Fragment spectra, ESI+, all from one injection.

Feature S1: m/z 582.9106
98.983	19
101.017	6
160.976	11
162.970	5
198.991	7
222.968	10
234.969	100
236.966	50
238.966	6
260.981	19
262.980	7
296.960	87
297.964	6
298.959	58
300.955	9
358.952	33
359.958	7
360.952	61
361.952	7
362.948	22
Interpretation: Likely inorganic or metal-containing ion. Estimated probability 0.80. Observed at 401 s.

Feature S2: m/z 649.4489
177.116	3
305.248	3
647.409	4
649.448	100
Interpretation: The ion is C32H66NaO11+. Another ion of the same compound would help confirm this. Observed at 509 s.

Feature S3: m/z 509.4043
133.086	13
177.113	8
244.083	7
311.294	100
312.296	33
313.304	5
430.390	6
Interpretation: Ion formula probably C27H57O8+. Another ion of the same compound would help confirm this. Some main peaks are unassigned, so the spectrum may be mixed. Observed at 539 s.

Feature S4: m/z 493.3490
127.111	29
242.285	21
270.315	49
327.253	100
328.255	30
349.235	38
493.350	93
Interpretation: Ion formula probably C27H50NaO6+. Observed at 705 s.
Fragment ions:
127.111: C8H15O+
349.235: C19H34NaO4+
493.350: C27H50NaO6+ (precursor)

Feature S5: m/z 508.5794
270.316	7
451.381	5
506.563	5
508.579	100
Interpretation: Ion formula probably C35H74N+. Observed at 705 s.

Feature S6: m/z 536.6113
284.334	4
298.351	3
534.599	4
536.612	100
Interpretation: The ion is C37H78N+. Observed at 792 s.

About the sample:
Source given for the study: Homo sapiens
Mass spectrometer: maXis
This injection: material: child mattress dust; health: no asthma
Data set: Mattress Dust
